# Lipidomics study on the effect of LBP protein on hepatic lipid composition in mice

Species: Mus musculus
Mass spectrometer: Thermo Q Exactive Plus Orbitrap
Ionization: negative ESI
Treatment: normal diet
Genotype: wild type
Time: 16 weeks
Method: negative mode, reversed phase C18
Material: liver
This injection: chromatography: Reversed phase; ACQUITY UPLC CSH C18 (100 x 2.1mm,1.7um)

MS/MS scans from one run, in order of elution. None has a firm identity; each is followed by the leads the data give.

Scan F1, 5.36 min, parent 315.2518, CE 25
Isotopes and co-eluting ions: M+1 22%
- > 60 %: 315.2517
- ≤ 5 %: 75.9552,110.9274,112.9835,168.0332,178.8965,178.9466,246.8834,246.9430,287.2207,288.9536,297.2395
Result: Tentative composition C18H35O4-. A better scan would help confirm this.

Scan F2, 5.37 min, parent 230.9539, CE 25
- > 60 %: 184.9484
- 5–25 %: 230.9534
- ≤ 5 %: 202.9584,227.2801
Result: Reads as inorganic or metal-containing ion.

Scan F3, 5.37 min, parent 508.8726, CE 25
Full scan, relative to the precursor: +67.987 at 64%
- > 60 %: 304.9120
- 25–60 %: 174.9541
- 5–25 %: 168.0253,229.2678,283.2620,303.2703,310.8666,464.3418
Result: Reads as inorganic or metal-containing ion.

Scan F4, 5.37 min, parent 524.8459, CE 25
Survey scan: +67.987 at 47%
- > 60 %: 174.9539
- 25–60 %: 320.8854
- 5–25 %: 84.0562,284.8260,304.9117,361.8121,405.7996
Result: Reads as inorganic or metal-containing ion.

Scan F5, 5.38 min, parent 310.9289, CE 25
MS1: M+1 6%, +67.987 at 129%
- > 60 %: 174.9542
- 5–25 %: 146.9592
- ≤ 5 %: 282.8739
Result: Reads as inorganic or metal-containing ion.

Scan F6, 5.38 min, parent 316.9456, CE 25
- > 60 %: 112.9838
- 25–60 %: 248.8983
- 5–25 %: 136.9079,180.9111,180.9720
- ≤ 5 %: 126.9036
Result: Reads as inorganic or metal-containing ion. The spectrum may be mixed.

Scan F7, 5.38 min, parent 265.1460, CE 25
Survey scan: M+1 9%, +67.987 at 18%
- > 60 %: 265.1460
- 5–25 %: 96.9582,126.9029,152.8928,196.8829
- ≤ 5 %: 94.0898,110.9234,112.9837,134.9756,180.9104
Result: Reads as inorganic or metal-containing ion.

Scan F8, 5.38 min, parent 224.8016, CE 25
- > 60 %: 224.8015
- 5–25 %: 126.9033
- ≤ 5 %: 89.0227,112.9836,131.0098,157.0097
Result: Reads as inorganic or metal-containing ion. A better scan would help confirm this.

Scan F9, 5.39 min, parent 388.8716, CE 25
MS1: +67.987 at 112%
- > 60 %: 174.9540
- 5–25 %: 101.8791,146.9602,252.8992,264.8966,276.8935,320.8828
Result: Reads as inorganic or metal-containing ion.

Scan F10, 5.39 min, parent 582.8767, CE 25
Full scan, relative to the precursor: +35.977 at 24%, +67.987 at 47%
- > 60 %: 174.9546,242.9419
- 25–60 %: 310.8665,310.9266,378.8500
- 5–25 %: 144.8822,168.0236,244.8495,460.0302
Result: Reads as inorganic or metal-containing ion.

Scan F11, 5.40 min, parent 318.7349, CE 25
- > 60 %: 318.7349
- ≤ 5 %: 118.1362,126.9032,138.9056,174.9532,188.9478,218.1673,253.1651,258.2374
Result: Reads as inorganic or metal-containing ion.

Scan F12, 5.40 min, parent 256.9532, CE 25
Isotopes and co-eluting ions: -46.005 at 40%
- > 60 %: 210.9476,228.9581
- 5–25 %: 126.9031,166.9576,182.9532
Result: Reads as inorganic or metal-containing ion.

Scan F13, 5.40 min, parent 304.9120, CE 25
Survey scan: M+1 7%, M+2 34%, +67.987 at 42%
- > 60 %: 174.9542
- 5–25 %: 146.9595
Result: Ranked ion formulas (unconfirmed): C4H4ClN2O8P2- (66% of fragment height).

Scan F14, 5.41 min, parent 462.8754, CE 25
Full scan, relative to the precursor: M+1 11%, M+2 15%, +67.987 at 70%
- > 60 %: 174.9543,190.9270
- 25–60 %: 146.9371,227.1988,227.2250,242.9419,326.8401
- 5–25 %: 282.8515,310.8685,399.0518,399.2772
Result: Reads as inorganic or metal-containing ion.

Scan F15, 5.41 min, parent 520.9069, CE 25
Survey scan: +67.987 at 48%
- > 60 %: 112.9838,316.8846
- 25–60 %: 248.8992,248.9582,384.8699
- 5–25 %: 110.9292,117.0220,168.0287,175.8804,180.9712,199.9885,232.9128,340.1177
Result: Reads as inorganic or metal-containing ion.

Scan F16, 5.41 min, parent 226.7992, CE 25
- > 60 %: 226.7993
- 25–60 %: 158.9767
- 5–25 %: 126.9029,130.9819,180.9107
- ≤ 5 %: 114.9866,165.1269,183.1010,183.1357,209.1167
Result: Reads as inorganic or metal-containing ion. The spectrum may be mixed.
